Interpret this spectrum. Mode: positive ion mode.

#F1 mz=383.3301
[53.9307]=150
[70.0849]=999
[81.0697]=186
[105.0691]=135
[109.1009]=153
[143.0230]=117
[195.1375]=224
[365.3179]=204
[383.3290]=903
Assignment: Small ions: 109.1009 C8H13+, 105.0691 C8H9+, 81.0697 C6H9+. No formula scored well. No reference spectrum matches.
